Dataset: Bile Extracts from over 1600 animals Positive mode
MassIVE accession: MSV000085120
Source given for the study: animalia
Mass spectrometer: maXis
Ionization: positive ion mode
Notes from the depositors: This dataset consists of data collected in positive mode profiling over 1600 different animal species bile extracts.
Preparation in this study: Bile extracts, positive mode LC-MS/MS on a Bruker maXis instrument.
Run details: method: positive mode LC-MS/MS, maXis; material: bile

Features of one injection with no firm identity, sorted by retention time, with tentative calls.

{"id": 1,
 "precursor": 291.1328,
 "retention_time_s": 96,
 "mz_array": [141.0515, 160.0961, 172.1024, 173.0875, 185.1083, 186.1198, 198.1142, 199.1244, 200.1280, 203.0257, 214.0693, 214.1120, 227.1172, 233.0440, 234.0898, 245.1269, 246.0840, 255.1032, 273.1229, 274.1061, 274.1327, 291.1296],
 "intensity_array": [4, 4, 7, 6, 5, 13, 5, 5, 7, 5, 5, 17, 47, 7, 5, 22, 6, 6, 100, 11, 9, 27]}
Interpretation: C15H19N2O4+; most likely C15H18N2O4 as [M+H]+. No structure assigned.
Assigned peaks: 160.0961: C7H14NO3+; 185.1083: C12H13N2+; 199.1244: C13H15N2+; 227.1172: C14H15N2O+; 245.1269: C14H17N2O2+; 273.1229: C15H17N2O3+; 274.1061: C15H16NO4+

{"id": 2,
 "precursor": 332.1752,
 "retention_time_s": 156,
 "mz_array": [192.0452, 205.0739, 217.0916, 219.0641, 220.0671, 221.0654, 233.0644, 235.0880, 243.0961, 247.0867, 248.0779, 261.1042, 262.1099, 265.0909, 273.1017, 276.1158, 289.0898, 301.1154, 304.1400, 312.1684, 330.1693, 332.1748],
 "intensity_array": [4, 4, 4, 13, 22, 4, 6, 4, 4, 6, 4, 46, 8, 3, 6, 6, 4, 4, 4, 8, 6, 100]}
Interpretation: Ion formula probably C18H23FN3O2+.
Chance of each structure for C18H22FN3O2 [M+H]+: COc1c(N2CCNCC2C)c(F)cc2c(=O)ccn(C3CC3)c12 (in silico), p=9%; COc1c(N2CCNC(C)C2)c(F)cc2c(=O)ccn(C3CC3)c12 (in silico), p=4%; something else, p=87%
Assigned peaks: 192.0452: C10H7FNO2+; 220.0671: C16H9F+•; 235.0880: C12H12FN2O2+; 247.0867: C13H12FN2O2+; 261.1042: C14H14FN2O2+; 273.1017: C15H14FN2O2+; 276.1158: C14H15FN3O2+; 312.1684: C18H22N3O2+

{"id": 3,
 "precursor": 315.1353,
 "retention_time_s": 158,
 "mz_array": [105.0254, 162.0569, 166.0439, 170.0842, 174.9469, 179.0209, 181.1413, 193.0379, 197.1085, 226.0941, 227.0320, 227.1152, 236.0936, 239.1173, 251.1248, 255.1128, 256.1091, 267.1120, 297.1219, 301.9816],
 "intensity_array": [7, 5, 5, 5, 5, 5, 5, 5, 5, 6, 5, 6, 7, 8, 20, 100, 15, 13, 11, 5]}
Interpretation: C17H19N2O4+; most likely C17H18N2O4 as [M+H]+. No structure assigned. A better scan would help confirm this.
Chance of each structure for C17H18N2O4 [M+H]+: DMCM, CCc1c(C(=O)OC)ncc2[nH]c3cc(OC)c(OC)cc3c12, p=14%; something else, p=86%
Assigned peaks: 197.1085: C13H13N2+; 239.1173: C15H15N2O+; 255.1128: C15H15N2O2+; 256.1091: C16H16O3+•; 267.1120: C16H15N2O2+; 297.1219: C17H17N2O3+

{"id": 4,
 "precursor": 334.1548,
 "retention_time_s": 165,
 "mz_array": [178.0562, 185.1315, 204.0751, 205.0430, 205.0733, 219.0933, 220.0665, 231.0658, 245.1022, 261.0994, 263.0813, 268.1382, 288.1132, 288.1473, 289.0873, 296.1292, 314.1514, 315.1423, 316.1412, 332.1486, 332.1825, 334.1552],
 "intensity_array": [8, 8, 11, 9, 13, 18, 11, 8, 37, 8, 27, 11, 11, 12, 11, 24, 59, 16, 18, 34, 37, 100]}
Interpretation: [M+H]+ of C17H20FN3O3; probably Pefloxacin, CCn1cc(C(=O)O)c(=O)c2cc(F)c(N3CCN(C)CC3)cc21 or a near isomer.

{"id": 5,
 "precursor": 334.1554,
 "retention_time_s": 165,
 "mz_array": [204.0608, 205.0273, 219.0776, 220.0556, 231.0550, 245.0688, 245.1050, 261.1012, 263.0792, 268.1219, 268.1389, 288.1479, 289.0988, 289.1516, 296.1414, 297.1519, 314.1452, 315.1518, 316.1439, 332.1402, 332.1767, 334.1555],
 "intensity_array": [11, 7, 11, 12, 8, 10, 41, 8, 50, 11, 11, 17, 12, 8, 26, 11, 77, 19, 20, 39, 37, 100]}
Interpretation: Ion formula probably C17H21FN3O3+.

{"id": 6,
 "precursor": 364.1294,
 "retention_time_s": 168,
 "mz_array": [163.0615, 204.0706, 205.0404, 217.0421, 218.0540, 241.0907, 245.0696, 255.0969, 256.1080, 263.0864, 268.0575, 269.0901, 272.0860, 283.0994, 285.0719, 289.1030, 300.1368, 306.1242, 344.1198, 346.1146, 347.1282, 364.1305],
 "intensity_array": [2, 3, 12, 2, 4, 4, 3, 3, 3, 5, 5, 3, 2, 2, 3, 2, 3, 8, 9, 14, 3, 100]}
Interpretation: C17H19FN3O5+; most likely C17H18FN3O5 as [M+H]+. No structure assigned.
Chance of each structure for C17H18FN3O5 [M+H]+: O=C(O)c1cn(C2CC2)c2c(O)c([N+]3([O-])CCNCC3)c(F)cc2c1=O (in silico), p=12%; something else, p=88%
Assigned peaks: 204.0706: C11H9FN2O+•; 205.0404: C10H6FN2O2+; 217.0421: C11H6FN2O2+; 241.0907: C15H12FNO+•; 255.0969: C11H15N2O5+; 263.0864: C16H10FN3+•; 272.0860: C16H13FO3+•; 283.0994: C14H16FO5+; 306.1242: C15H17FN3O3+; 347.1282: C17H18FN3O4+•; 364.1305: precursor

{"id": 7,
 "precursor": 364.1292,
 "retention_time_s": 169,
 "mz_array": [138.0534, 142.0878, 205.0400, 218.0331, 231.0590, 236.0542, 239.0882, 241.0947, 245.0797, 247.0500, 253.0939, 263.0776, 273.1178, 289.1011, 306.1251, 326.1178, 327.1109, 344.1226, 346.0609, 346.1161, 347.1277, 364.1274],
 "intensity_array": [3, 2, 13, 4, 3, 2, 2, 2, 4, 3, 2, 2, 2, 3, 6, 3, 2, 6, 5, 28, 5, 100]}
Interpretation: C17H19FN3O5+; most likely C17H18FN3O5 as [M+H]+. No structure assigned. A better scan would help confirm this.
Assigned peaks: 205.0400: C10H6FN2O2+; 236.0542: C11H10NO5+; 239.0882: C16H12FO+; 245.0797: C14H13O4+; 306.1251: C15H17FN3O3+; 344.1226: C17H18N3O5+; 347.1277: C17H18FN3O4+•; 364.1274: precursor

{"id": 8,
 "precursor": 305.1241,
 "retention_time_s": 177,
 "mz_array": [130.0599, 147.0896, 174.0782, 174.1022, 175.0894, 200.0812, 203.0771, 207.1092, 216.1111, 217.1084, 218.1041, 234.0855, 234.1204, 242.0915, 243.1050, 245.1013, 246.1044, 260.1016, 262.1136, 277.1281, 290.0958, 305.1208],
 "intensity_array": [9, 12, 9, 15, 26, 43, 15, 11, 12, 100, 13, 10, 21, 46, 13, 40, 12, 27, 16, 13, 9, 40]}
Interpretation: C14H17N4O4+; most likely C14H16N4O4 as [M+H]+. No structure assigned. A better scan would help confirm this.
Assigned peaks: 174.1022: C10H12N3+; 200.0812: C11H10N3O+; 203.0771: C6H11N4O4+; 217.1084: C11H13N4O+; 218.1041: C12H14N2O2+•; 242.0915: C13H12N3O2+; 260.1016: C13H14N3O3+; 277.1281: C13H17N4O3+; 305.1208: precursor

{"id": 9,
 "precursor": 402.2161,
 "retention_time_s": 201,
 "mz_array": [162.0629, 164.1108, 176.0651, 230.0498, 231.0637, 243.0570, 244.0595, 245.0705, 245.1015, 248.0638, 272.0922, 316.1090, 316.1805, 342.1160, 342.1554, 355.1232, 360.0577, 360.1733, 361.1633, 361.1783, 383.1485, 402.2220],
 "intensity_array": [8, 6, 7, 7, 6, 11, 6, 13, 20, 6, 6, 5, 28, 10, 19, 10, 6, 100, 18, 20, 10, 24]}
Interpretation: Ion formula probably C25H28N3O2+.
Assigned peaks: 245.0705: C16H9N2O+; 316.1090: C19H14N3O2+; 316.1805: C21H22N3+; 360.1733: C22H22N3O2+; 402.2220: precursor

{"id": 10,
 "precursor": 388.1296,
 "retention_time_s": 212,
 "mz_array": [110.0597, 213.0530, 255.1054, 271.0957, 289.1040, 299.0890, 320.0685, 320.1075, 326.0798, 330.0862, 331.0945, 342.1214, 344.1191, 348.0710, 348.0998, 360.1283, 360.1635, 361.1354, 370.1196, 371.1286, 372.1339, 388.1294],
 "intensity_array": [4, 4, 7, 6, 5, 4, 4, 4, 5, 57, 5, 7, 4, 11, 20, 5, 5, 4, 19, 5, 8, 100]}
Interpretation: Neutral losses: H2O to 370.1196. Formula: undetermined. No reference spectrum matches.

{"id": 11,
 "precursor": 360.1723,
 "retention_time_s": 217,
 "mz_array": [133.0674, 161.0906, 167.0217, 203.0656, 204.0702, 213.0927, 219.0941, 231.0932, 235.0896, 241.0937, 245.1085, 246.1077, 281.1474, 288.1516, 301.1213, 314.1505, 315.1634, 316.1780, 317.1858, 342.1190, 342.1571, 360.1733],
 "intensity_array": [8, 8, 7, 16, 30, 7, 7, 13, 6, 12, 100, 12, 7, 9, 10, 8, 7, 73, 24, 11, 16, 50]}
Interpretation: [M+H]+ of C19H22FN3O3; best candidate, uncertain: Enrofloxacin, CCN1CCN(c2cc3c(cc2F)c(=O)c(C(=O)O)cn3C2CC2)CC1.

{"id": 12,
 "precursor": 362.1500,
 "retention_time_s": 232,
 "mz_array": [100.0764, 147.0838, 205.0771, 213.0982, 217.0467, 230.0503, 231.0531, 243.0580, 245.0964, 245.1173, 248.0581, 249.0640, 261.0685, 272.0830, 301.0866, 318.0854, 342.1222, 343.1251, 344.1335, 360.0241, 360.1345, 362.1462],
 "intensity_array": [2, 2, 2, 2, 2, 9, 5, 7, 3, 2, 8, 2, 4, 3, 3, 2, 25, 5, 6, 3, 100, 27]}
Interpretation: Ion formula probably C18H21FN3O4+.

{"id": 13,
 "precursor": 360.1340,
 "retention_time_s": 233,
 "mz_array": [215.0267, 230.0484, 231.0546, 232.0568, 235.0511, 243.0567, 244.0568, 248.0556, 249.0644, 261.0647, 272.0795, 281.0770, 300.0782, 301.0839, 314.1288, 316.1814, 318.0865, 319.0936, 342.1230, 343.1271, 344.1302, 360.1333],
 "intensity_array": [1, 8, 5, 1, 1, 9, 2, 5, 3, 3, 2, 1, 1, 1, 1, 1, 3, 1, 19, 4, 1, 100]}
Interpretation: Tentatively O=CN1CCN(c2cc3c(cc2F)c(=O)c(C(=O)O)cn3C2CC2)CC1 or a related isomer (C18H18FN3O4, [M+H]+).
Chance of each structure for C18H18FN3O4 [M+H]+: O=CN1CCN(c2cc3c(cc2F)c(=O)c(C(=O)O)cn3C2CC2)CC1, p=27%; CN1CCN(c2cc3c(cc2F)c(=O)c(C(=O)O)cn3C2CC2)CC1=O, p=24%; O=C1CCN(c2cc3c(cc2F)c(=O)c(C(=O)O)cn3C2CC2)CCN1, p=9%; something else, p=40%
Assigned peaks: 235.0511: C11H8FN2O3+; 249.0644: C15H9N2O2+; 261.0647: C16H9N2O2+; 272.0795: C14H12N2O4+•; 300.0782: C15H11FN3O3+; 314.1288: C17H17FN3O2+; 318.0865: C15H13FN3O4+; 342.1230: C18H17FN3O3+; 360.1333: precursor

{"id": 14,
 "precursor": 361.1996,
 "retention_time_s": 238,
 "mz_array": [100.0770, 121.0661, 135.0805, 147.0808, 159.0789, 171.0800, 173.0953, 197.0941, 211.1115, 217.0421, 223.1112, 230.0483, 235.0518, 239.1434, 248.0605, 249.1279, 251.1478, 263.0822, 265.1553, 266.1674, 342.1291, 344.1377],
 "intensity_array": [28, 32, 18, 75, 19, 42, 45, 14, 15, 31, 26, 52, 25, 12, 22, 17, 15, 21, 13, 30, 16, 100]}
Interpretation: The ion is C21H29O5+. Much of the strong signal is not assigned to this ion.

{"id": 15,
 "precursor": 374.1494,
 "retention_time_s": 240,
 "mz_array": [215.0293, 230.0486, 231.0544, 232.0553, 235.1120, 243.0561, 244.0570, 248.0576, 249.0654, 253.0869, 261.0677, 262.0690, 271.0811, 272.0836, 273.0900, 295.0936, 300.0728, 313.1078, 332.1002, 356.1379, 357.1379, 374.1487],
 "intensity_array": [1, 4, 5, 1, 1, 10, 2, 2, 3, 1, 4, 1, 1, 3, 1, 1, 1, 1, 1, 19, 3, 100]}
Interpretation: C19H21FN3O4+; most likely C19H20FN3O4 as [M+H]+. No structure assigned.
Chance of each structure for C19H20FN3O4 [M+H]+: N-acetylciprofloxacin, CC(=O)N1CCN(c2cc3c(cc2F)c(=O)c(C(=O)O)cn3C2CC2)CC1, p=25%; something else, p=75%
Assigned peaks: 230.0486: C12H7FN2O2+•; 248.0576: C12H9FN2O3+•; 249.0654: C12H10FN2O3+; 356.1379: C19H19FN3O3+; 374.1487: precursor
